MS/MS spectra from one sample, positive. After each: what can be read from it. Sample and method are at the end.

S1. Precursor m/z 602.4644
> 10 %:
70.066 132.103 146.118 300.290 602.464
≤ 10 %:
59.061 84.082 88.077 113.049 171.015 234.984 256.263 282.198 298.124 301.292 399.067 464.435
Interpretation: Small ions: 132.103 C6H14NO2+, 70.066 C4H8N+. Observed at 3.6 min.

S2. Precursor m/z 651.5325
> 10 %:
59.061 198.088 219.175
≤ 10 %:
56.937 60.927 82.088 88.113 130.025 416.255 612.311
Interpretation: Small ions: 88.113 C5H14N+, 59.061 C2H7N2+. Observed at 3.6 min.

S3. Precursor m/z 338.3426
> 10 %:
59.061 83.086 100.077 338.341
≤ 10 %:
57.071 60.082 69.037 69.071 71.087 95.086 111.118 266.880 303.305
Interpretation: Small ions: 111.118 C8H15+, 100.077 C5H10NO+, 95.086 C7H11+, 83.086 C6H11+, 71.087 C5H11+, 69.071 C5H9+, 60.082 C3H10N+, 59.061 C2H7N2+, 57.071 C4H9+. Observed at 3.6 min.

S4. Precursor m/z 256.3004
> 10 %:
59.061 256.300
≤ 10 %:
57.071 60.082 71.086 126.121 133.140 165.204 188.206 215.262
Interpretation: The ion is C17H38N+. Observed at 3.8 min.

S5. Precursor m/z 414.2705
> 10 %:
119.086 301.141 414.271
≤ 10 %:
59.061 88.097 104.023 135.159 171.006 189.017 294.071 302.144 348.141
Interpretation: Tentative composition C24H38NaO4+. The selected precursor is its M+1 isotope peak. Estimated probability 0.86. Observed at 3.8 min.

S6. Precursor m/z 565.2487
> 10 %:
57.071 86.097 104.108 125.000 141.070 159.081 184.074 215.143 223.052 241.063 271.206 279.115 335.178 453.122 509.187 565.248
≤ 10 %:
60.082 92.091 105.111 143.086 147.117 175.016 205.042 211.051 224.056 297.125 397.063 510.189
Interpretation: Mass differences fit C4H8 to 509.187. Small ions: 147.117 C11H15+, 143.086 C11H11+, 141.070 C11H9+, 104.108 C5H14NO+, 86.097 C5H12N+, 60.082 C3H10N+, 57.071 C4H9+. Commonly read as 104.108 (choline), though other structures fit. Observed at 3.9 min.

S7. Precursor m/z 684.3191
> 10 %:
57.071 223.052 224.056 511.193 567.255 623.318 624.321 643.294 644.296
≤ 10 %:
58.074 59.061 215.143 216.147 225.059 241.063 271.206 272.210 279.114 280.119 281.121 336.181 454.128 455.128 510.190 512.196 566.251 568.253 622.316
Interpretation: Small ions: 59.061 C2H7N2+, 57.071 C4H9+. Observed at 3.9 min.

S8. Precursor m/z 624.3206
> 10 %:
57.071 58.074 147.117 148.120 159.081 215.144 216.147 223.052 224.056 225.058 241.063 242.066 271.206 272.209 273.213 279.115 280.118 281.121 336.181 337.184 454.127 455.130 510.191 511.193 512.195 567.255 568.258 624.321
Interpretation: Small ions: 147.117 C11H15+, 57.071 C4H9+. Observed at 3.9 min.

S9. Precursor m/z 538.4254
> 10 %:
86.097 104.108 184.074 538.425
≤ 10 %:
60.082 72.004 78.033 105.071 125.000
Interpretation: C28H61NO6P+; most likely C28H60NO6P as [M+H]+. No structure assigned. Class: Glycerophospholipids. Estimated probability 0.87. Observed at 3.9 min.
Peak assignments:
- 538.425 C28H61NO6P+ precursor
- 184.074 C5H15NO4P+
- 104.108 C5H14NO+
- 86.097 C5H12N+

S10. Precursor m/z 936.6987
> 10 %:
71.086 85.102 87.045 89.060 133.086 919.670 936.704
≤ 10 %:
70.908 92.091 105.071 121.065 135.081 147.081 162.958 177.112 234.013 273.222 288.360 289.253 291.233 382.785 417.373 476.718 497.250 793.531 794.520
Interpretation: Small ions: 89.060 C4H9O2+, 87.045 C4H7O2+, 85.102 C6H13+, 71.086 C5H11+. Commonly read as 89.060 (polyethylene glycol unit), though other structures fit. Observed at 4.0 min.

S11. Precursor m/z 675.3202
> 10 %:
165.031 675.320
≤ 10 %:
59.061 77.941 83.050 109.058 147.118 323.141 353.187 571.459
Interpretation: Small ions: 147.118 C11H15+, 83.050 C5H7O+, 59.061 C2H7N2+. Observed at 4.0 min.

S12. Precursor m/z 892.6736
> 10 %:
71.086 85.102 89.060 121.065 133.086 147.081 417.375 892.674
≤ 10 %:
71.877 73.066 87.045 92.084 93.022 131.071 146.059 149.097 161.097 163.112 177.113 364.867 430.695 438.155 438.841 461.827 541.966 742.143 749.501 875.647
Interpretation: C48H94NO13+; most likely C48H90O13 as [M+NH4]+. No structure assigned. Estimated probability 0.90. Observed at 4.1 min.
Peak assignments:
- 892.674 C48H94NO13+ precursor
- 875.647 C48H91O13+ (NH3 lost)
- 417.375 C28H49O2+
- 163.112 C11H15O+
- 161.097 C11H13O+
- 149.097 C10H13O+
- 147.081 C10H11O+
- 131.071 C6H11O3+
- 121.065 C8H9O+
- 87.045 C4H7O2+
- 85.102 C6H13+
- 73.066 C4H9O+
- 71.086 C5H11+

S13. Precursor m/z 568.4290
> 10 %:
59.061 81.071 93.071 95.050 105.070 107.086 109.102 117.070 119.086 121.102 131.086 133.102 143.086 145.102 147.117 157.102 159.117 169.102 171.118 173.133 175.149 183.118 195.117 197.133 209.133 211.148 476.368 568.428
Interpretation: Small ions: 173.133 C13H17+, 171.118 C13H15+, 169.102 C13H13+, 159.117 C12H15+, 157.102 C12H13+, 147.117 C11H15+, 145.102 C11H13+, 143.086 C11H11+, 133.102 C10H13+, 131.086 C10H11+, 121.102 C9H13+, 119.086 C9H11+, 117.070 C9H9+, 109.102 C8H13+, 107.086 C8H11+, 105.070 C8H9+, 95.050 C6H7O+, 93.071 C7H9+, 81.071 C6H9+, 59.061 C2H7N2+. Formula candidates: C36H59NO2P+ 0.12. Observed at 4.2 min.

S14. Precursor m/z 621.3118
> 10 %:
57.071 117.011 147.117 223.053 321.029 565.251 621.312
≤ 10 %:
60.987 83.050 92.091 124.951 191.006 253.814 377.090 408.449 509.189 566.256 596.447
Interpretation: Tentative composition C33H51O7P2+. Estimated probability 0.72. Observed at 4.3 min.
Peak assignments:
- 621.312 C33H51O7P2+ precursor
- 565.251 C29H43O7P2+ (C4H8 lost)
- 509.189 C25H35O7P2+
- 321.029 C11H15O7P2+
- 223.053 C11H12O3P+
- 147.117 C11H15+
- 83.050 C5H7O+
- 57.071 C4H9+
Candidates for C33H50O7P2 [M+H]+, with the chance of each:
- CC(C)(C)c1ccc(OP2OCC3(CO2)COP(=O)(Oc2ccc(C(C)(C)C)cc2C(C)(C)C)OC3)c(C(C)(C)C)c1 0.38
- CC(C)(C)c1ccc(OP2(=O)OCC3(CO2)COP(=O)(c2ccc(C(C)(C)C)cc2C(C)(C)C)OC3)c(C(C)(C)C)c1 (in silico) 0.05
- not listed 0.57

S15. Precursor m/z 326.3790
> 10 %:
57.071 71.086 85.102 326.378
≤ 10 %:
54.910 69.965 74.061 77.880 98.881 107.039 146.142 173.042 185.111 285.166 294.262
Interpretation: The ion is C22H48N+. Class: Organonitrogen compounds. A better scan would help confirm this. Estimated probability 0.97. Observed at 4.6 min.
Peak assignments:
- 326.378 C22H48N+ precursor
- 85.102 C6H13+
- 71.086 C5H11+
- 57.071 C4H9+

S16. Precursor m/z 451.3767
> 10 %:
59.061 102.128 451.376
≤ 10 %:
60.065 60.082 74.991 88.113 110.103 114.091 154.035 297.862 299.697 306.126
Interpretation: Small ions: 102.128 C6H16N+, 59.061 C2H7N2+. Observed at 4.6 min.

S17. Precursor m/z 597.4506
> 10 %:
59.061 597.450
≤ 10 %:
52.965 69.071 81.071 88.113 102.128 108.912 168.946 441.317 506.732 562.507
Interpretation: Small ions: 102.128 C6H16N+, 88.113 C5H14N+, 81.071 C6H9+, 69.071 C5H9+, 59.061 C2H7N2+. Observed at 4.7 min.

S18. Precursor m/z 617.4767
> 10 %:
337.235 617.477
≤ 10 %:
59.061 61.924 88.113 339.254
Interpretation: Tentative composition C36H66NaO6+. Another ion of the same compound would help confirm this. Observed at 4.7 min.

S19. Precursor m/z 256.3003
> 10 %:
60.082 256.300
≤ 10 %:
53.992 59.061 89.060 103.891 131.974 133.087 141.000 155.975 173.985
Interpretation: [M]+ of C17H38N; a weak lead is Trimethyltetradecylammonium, CCCCCCCCCCCCCC[N+](C)(C)C or something close to it. Observed at 4.9 min.

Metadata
Organism: Homo sapiens
Preparation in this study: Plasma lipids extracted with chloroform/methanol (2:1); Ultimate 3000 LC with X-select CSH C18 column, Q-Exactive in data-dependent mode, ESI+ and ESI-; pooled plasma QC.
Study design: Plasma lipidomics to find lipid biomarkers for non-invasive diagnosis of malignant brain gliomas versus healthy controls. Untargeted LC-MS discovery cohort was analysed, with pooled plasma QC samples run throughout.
Material: plasma
Method: positive mode (ESI+)
Extract: chloroform/methanol (2:1)
Dataset: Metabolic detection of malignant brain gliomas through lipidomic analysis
Keywords: Malignant brain gliomas, Lipidomics
MassIVE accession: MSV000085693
